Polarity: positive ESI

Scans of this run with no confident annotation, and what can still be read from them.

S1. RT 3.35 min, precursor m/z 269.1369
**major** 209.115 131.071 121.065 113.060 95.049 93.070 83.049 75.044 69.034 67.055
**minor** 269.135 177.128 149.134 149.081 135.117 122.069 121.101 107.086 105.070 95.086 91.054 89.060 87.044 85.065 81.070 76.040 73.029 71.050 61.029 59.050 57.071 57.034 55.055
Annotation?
Ion formula probably C12H22NaO5+. Another ion of the same compound would help confirm this.
Annotated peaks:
- 57.034 C3H5O+
- 59.050 C3H7O+
- 61.029 C2H5O2+
- 67.055 C5H7+
- 69.034 C4H5O+
- 71.050 C4H7O+
- 73.029 C3H5O2+
- 75.044 C3H7O2+
- 83.049 C5H7O+
- 85.065 C5H9O+
- 87.044 C4H7O2+
- 93.070 C7H9+
- 95.049 C6H7O+
- 95.086 C7H11+
- 105.070 C8H9+
- 113.060 C6H9O2+
- 121.065 C8H9O+
- 131.071 C6H11O3+
- 135.117 C10H15+
- 149.081 C6H13O4+
- 209.115 C10H18NaO3+
- 269.135 C12H22NaO5+ precursor

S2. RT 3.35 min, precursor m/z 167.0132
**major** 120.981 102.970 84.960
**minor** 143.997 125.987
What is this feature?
Likely inorganic or metal-containing ion.

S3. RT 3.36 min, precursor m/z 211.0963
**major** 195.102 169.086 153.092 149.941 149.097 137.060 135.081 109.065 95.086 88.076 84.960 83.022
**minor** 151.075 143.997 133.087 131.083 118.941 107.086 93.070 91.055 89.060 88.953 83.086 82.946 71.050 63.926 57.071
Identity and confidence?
Ion formula probably C11H15O4+. A better scan would help confirm this.
Ranked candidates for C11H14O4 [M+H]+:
- 2-(2-Hydroxyethoxy)ethyl benzoate, O=C(OCCOCCO)c1ccccc1 0.39
- not listed 0.61
Annotated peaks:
- 57.071 C4H9+
- 71.050 C4H7O+
- 83.086 C6H11+
- 89.060 C4H9O2+
- 91.055 C7H7+
- 93.070 C7H9+
- 95.086 C7H11+
- 107.086 C8H11+
- 109.065 C7H9O+
- 135.081 C9H11O+
- 137.060 C8H9O2+
- 149.097 C10H13O+
- 151.075 C9H11O2+
- 153.092 C9H13O2+
- 169.086 C9H13O3+

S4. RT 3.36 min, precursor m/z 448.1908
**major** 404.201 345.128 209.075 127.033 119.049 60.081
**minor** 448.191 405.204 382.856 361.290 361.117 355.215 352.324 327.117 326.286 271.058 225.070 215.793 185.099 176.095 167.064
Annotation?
Precursor loses CO2 to 404.201. Ranked ion formulas (unconfirmed): C22H30N3O5S+, score 0.58. If right, neutral C22H29N3O5S, [M+H]+. Under C22H30N3O5S+: fragment formulas: 404.201 C21H30N3O3S+, 345.128 C18H21N2O3S+, 327.117 C18H19N2O2S+, 209.075 C10H13N2OS+, 127.033 C5H7N2S+, 119.049 C8H7O+, 60.081 C3H10N+. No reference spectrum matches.

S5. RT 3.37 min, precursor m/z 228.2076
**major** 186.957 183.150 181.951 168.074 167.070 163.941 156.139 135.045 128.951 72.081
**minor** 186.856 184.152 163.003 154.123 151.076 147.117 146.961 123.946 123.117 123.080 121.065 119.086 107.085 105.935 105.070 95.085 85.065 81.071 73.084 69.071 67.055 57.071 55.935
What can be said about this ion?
Ion formula probably C12H26N3O+.
Annotated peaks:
- 57.071 C4H9+
- 72.081 C4H10N+
- 95.085 C7H11+
- 121.065 C8H9O+
- 123.117 C9H15+
- 154.123 C9H16NO+
- 156.139 C9H18NO+
- 183.150 C10H19N2O+

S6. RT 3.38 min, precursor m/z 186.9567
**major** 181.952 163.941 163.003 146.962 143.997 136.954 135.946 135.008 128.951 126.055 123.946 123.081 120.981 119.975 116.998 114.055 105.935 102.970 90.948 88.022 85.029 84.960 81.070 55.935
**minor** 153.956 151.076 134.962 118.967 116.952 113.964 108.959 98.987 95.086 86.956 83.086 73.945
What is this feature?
Likely inorganic or metal-containing ion.

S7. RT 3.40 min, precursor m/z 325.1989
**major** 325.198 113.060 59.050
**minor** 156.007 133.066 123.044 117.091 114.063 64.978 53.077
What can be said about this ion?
Small ions: 117.091 C6H13O2+, 113.060 C6H9O2+, 59.050 C3H7O+. No confident formula. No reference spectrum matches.

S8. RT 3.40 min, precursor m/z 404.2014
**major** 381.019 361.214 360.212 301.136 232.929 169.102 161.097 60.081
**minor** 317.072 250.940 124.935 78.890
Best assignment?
Precursor loses CO2 to 360.212. Small ions: 169.102 C13H13+, 60.081 C3H10N+. Ranked ion formulas (unconfirmed): C21H30N3O3S+, score 0.12. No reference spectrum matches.

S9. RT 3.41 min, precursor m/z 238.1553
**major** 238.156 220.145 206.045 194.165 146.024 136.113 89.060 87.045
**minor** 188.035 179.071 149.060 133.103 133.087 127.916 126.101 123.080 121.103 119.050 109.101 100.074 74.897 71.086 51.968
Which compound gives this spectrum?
Ion formula probably C12H20N3O2+.
Annotated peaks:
- 71.086 C5H11+
- 87.045 C4H7O2+
- 109.101 C8H13+
- 119.050 C8H7O+
- 123.080 C8H11O+
- 149.060 C9H9O2+
- 194.165 C11H20N3+
- 220.145 C12H18N3O+
- 238.156 C12H20N3O2+ precursor

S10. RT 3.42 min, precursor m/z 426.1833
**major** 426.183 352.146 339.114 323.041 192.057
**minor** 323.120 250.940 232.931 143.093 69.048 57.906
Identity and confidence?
Ranked ion formulas (unconfirmed): C25H29ClNO3+, score 0.10. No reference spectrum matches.

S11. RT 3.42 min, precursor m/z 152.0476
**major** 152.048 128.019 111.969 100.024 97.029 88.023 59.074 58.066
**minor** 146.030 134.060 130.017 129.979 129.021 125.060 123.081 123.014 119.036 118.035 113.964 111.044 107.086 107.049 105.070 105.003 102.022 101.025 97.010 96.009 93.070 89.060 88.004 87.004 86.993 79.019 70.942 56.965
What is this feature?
Small ions: 111.044 C6H7O2+, 107.049 C7H7O+, 97.029 C5H5O2+, 89.060 C4H9O2+, 79.019 C5H3O+, 58.066 C3H8N+. No confident formula. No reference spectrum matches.

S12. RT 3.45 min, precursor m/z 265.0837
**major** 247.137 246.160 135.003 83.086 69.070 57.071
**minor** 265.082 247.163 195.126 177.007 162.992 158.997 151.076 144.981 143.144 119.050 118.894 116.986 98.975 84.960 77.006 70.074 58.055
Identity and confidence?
Ion formula probably C12H18KO4+. Another ion of the same compound would help confirm this.
Annotated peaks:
- 57.071 C4H9+
- 69.070 C5H9+
- 83.086 C6H11+
- 119.050 C8H7O+
- 151.076 C9H11O2+
- 265.082 C12H18KO4+ precursor

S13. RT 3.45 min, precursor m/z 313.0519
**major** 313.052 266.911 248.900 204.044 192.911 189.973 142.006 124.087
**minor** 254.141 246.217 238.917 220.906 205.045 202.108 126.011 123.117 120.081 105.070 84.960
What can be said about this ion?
Ion formula probably C12H14ClN4O2S+.
Ranked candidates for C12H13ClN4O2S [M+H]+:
- Cc1cc(C)nc(NS(=O)(=O)c2ccc(N)c(Cl)c2)n1 0.30
- Cc1cc(C)nc(NS(=O)(=O)c2ccc(N)cc2Cl)n1 0.12
- Cc1cc(C)nc(NS(=O)(=O)c2ccc(NCl)cc2)n1 0.04
- not listed 0.54
Annotated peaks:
- 124.087 C6H10N3+
- 126.011 C6H5ClN+
- 142.006 C6H5ClNO+
- 189.973 C6H5ClNO2S+
- 204.044 C11H9ClN2+•
- 313.052 C12H14ClN4O2S+ precursor

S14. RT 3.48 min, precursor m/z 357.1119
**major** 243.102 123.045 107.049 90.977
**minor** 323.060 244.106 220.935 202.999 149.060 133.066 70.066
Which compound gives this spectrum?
Ion formula C15H21N2O6S+; adduct and structure open. Another ion of the same compound would help confirm this.

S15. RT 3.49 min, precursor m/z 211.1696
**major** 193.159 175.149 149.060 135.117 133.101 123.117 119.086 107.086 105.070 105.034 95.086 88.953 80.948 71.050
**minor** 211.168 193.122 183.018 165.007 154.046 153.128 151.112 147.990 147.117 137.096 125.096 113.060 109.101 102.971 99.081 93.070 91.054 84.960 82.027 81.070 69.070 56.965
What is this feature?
Ion C13H23O2+, likely [M+H]+ of C13H22O2; structure open.
Ranked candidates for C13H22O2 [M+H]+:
- C=C1CCC(O)C(C)(C)C1CCC(C)=O 0.07
- CC(=O)CCC=C(C)CCC(=O)C(C)C (in silico) 0.06
- 4-(4-hydroxy-2,6,6-trimethylcyclohexen-1-yl)butan-2-one, CC(=O)CCC1=C(C)CC(O)CC1(C)C 0.04
- not listed 0.83
Annotated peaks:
- 69.070 C5H9+
- 71.050 C4H7O+
- 81.070 C6H9+
- 91.054 C7H7+
- 93.070 C7H9+
- 95.086 C7H11+
- 99.081 C6H11O+
- 105.070 C8H9+
- 107.086 C8H11+
- 109.101 C8H13+
- 113.060 C6H9O2+
- 123.117 C9H15+
- 125.096 C8H13O+
- 133.101 C10H13+
- 135.117 C10H15+
- 137.096 C9H13O+
- 147.117 C11H15+
- 151.112 C10H15O+
- 153.128 C10H17O+
- 175.149 C13H19+
- 193.159 C13H21O+
- 211.168 C13H23O2+ precursor
